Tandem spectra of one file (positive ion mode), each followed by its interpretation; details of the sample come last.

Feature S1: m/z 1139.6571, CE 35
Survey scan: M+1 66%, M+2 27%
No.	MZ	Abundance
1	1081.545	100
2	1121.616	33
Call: Best ion formula, uncertain: C60H92KN8O11+. This ion alone may not settle the call. Some main peaks are unassigned, so the spectrum may be mixed. Elutes at 47.9 min.

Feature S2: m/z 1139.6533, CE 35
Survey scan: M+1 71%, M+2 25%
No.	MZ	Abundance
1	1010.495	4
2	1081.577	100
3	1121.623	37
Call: Likely Aureobasidin A, CCC(C)C1NC(=O)C2CCCN2C(=O)C(Cc2ccccc2)N(C)C(=O)C(Cc2ccccc2)NC(=O)C(C(C)C)N(C)C(=O)C(C(C)CC)OC(=O)C(C(C)(C)O)N(C)C(=O)C(CC(C)C)NC(=O)C(C(C)C)N(C)C1=O or a close isomer (C60H92N8O11, [M+K]+). This ion alone may not settle the call. Elutes at 47.9 min.
Peak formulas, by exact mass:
1081.577 C56H82KN8O11+
1010.495 C52H73KN7O11+

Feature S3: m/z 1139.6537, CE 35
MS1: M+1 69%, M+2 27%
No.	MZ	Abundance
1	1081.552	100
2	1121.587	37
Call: Best ion formula, uncertain: C60H92KN8O11+. This ion alone may not settle the call. Some main peaks are unassigned, so the spectrum may be mixed. Elutes at 47.9 min.

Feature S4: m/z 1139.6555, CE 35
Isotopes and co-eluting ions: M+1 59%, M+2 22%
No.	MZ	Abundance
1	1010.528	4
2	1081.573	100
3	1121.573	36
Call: [M+K]+ of C60H92N8O11; a weak lead is Aureobasidin A, CCC(C)C1NC(=O)C2CCCN2C(=O)C(Cc2ccccc2)N(C)C(=O)C(Cc2ccccc2)NC(=O)C(C(C)C)N(C)C(=O)C(C(C)CC)OC(=O)C(C(C)(C)O)N(C)C(=O)C(CC(C)C)NC(=O)C(C(C)C)N(C)C1=O or something close to it. This ion alone may not settle the call. Elutes at 47.9 min.
Peak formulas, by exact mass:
1081.573 C56H82KN8O11+

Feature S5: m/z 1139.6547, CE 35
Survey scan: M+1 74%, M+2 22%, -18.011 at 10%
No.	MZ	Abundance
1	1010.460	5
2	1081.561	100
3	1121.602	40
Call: Best ion formula, uncertain: C60H92KN8O11+. This ion alone may not settle the call. Some main peaks are unassigned, so the spectrum may be mixed. Elutes at 48.0 min.

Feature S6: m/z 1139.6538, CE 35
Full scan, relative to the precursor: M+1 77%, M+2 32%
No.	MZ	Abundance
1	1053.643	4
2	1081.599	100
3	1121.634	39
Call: [M+K]+ of C60H92N8O11; a weak lead is Aureobasidin A, CCC(C)C1NC(=O)C2CCCN2C(=O)C(Cc2ccccc2)N(C)C(=O)C(Cc2ccccc2)NC(=O)C(C(C)C)N(C)C(=O)C(C(C)CC)OC(=O)C(C(C)(C)O)N(C)C(=O)C(CC(C)C)NC(=O)C(C(C)C)N(C)C1=O or something close to it. This ion alone may not settle the call. Elutes at 48.1 min.
Peak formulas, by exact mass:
1121.634 C60H90KN8O10+

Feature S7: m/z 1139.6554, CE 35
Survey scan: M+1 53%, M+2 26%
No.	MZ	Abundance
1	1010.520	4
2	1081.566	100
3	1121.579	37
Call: [M+K]+ of C60H92N8O11; a weak lead is Aureobasidin A, CCC(C)C1NC(=O)C2CCCN2C(=O)C(Cc2ccccc2)N(C)C(=O)C(Cc2ccccc2)NC(=O)C(C(C)C)N(C)C(=O)C(C(C)CC)OC(=O)C(C(C)(C)O)N(C)C(=O)C(CC(C)C)NC(=O)C(C(C)C)N(C)C1=O or something close to it. This ion alone may not settle the call. Elutes at 48.1 min.
Peak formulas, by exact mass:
1081.566 C56H82KN8O11+
1010.520 C54H77KN5O11+

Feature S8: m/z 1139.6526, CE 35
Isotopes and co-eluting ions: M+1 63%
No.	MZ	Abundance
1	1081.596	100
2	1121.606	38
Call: [M+K]+ of C60H92N8O11; a weak lead is Aureobasidin A, CCC(C)C1NC(=O)C2CCCN2C(=O)C(Cc2ccccc2)N(C)C(=O)C(Cc2ccccc2)NC(=O)C(C(C)C)N(C)C(=O)C(C(C)CC)OC(=O)C(C(C)(C)O)N(C)C(=O)C(CC(C)C)NC(=O)C(C(C)C)N(C)C1=O or something close to it. This ion alone may not settle the call. Elutes at 48.2 min.
Peak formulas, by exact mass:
1081.596 C58H86KN6O11+

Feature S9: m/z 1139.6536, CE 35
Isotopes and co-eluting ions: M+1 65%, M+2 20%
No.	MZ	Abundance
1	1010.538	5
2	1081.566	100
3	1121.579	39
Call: [M+K]+ of C60H92N8O11; a weak lead is Aureobasidin A, CCC(C)C1NC(=O)C2CCCN2C(=O)C(Cc2ccccc2)N(C)C(=O)C(Cc2ccccc2)NC(=O)C(C(C)C)N(C)C(=O)C(C(C)CC)OC(=O)C(C(C)(C)O)N(C)C(=O)C(CC(C)C)NC(=O)C(C(C)C)N(C)C1=O or something close to it. This ion alone may not settle the call. Elutes at 48.2 min.
Peak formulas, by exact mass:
1081.566 C56H82KN8O11+

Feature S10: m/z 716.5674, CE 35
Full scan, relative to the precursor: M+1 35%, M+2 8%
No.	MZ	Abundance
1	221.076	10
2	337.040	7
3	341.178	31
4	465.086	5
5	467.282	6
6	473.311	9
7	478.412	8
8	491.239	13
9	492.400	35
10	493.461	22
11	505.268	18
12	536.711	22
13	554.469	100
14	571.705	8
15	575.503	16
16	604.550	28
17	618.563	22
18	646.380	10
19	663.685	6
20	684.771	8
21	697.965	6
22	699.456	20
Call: Best ion formula, uncertain: C40H78NO9+. A better scan would help confirm this. Elutes at 48.3 min.
Peak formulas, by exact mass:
618.563 C36H76NO6+
604.550 C35H74NO6+
575.503 C37H67O4+
493.461 C32H61O3+
478.412 C26H56NO6+
473.311 C25H45O8+

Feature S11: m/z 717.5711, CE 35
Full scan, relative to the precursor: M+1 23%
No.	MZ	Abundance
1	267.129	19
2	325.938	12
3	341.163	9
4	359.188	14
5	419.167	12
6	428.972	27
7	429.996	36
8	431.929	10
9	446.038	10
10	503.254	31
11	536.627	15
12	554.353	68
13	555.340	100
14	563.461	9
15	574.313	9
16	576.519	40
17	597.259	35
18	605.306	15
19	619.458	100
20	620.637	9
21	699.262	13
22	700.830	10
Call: Best ion formula, uncertain: C40H78NO9+. What was isolated is the M+1 isotope of that ion. Elutes at 48.3 min.

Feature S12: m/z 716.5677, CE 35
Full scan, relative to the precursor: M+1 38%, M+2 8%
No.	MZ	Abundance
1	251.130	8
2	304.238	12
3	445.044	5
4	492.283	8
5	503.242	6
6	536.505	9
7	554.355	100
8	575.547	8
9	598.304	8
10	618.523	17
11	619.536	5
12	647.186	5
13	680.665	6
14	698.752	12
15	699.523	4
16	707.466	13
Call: Best ion formula, uncertain: C40H78NO9+. A better scan would help confirm this. Some main peaks are unassigned, so the spectrum may be mixed. Elutes at 48.3 min.

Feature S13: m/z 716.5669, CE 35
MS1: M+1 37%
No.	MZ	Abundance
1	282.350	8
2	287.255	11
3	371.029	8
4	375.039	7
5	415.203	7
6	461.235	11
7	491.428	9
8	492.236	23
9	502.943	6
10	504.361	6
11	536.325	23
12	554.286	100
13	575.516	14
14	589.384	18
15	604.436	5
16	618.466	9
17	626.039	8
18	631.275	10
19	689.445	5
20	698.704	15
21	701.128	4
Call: Best ion formula, uncertain: C40H78NO9+. A better scan would help confirm this. Some main peaks are unassigned, so the spectrum may be mixed. Elutes at 48.3 min.

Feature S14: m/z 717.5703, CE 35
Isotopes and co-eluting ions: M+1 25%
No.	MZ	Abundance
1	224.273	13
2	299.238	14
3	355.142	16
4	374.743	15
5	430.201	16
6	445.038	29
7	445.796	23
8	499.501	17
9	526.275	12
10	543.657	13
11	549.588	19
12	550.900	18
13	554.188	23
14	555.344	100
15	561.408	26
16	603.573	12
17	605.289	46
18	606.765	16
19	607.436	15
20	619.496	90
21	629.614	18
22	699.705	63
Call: Best ion formula, uncertain: C40H78NO9+. What was isolated is the M+1 isotope of that ion. Elutes at 48.3 min.

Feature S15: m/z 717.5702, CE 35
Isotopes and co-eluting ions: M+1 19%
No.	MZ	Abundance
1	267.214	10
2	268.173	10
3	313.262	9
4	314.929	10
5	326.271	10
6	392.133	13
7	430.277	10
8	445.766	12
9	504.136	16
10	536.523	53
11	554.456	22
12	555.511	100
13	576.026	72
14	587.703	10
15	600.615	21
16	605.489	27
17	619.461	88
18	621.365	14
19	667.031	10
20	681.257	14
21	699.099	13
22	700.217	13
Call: Tentatively the lipid HexCer 34:1;O3 (C40H77NO9, [M+H]+). What was isolated is the M+1 isotope of that ion. Elutes at 48.4 min.

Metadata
Study organism: Brassica oleracea var. capitata
Acquired on: LTQ-FT (Thermo Fisher Scientific)
This injection: tissue: leaf; cultivar: Kanroku; organism: Brassica oleracea var. capitata
Project: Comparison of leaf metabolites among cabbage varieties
